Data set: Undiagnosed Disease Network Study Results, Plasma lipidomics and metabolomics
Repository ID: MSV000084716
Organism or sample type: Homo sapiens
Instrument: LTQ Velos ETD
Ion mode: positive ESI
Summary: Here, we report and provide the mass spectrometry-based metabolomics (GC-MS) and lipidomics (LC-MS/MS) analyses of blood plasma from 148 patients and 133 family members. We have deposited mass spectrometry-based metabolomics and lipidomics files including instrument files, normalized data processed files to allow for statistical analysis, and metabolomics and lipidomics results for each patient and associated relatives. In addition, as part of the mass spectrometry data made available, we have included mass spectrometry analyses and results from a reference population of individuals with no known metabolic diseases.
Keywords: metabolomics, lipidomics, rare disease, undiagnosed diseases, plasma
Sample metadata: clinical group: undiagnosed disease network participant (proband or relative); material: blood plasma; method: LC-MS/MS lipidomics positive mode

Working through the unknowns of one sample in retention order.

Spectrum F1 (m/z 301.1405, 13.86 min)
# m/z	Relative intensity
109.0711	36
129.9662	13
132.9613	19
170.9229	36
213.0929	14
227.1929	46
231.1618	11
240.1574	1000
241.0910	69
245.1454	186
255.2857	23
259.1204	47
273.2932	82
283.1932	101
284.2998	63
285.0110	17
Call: Ion formula probably C16H22NaO4+. A better scan would help confirm this. Much of the strong signal is not assigned to this ion.

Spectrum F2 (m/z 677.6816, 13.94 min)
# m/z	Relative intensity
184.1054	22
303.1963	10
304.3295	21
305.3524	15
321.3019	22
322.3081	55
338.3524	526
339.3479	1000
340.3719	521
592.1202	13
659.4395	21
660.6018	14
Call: Ion formula probably C44H87N2O2+. What was isolated is the M+2 isotope of that ion.

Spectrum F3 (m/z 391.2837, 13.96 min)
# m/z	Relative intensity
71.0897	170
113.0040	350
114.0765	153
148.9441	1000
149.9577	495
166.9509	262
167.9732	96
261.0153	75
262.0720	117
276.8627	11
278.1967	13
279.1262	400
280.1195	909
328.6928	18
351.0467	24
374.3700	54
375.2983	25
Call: Ion formula probably C24H39O4+. A better scan would help confirm this. Much of the strong signal is not assigned to this ion.

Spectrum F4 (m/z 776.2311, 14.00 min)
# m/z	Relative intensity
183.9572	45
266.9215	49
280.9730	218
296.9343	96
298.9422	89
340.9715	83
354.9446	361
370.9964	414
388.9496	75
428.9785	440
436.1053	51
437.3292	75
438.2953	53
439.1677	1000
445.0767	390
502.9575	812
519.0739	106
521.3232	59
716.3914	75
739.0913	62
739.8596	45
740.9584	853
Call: Reads as siloxane background ion. A better scan would help confirm this. Confidence 0.93.

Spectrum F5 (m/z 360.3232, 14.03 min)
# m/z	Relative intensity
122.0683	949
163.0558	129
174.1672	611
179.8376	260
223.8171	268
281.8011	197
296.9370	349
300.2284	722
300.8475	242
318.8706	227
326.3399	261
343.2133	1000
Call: Ion formula probably C22H43NNaO+. This ion alone may not settle the call.

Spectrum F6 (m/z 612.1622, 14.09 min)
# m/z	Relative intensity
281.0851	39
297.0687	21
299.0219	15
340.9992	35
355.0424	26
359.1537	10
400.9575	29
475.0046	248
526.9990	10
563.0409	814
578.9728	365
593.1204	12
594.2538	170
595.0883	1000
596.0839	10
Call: Reads as siloxane background ion. A better scan would help confirm this. Confidence 0.93.

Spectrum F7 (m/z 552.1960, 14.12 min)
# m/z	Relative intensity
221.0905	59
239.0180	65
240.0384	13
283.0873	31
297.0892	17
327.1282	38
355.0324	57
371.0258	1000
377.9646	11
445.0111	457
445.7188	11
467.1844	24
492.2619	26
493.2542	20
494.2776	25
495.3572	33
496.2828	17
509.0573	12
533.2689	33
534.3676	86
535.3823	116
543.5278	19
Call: Reads as siloxane background ion. A better scan would help confirm this. Confidence 0.93.

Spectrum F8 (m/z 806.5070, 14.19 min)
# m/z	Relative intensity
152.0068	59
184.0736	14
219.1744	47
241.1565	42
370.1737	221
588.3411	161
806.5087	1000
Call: Tentatively CC(C)Cc1cc(Cn2c(=O)n(Cc3cc(CC(C)C)c(O)c(C(C)(C)C)c3)c(=O)n(Cc3cc(CC(C)C)c(O)c(C(C)(C)C)c3)c2=O)cc(C(C)(C)C)c1O or a related isomer (C48H69N3O6, [M+Na]+). Confidence 0.51.
Possible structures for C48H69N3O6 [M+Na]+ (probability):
  30% Irganox 3114, CC(C)(C)c1cc(Cn2c(=O)n(Cc3cc(C(C)(C)C)c(O)c(C(C)(C)C)c3)c(=O)n(Cc3cc(C(C)(C)C)c(O)c(C(C)(C)C)c3)c2=O)cc(C(C)(C)C)c1O
  3% CC(C)Cc1cc(Cn2c(=O)n(Cc3cc(CC(C)C)c(O)c(C(C)(C)C)c3)c(=O)n(Cc3cc(CC(C)C)c(O)c(C(C)(C)C)c3)c2=O)cc(C(C)(C)C)c1O
  67% other
Fragment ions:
  152.0068 C3H3N3NaO3+
  184.0736 C10H11NNaO+
  219.1744 C15H23O+
  241.1565 C15H22NaO+
  370.1737 C18H25N3NaO4+
  806.5087 C48H69N3NaO6+ precursor
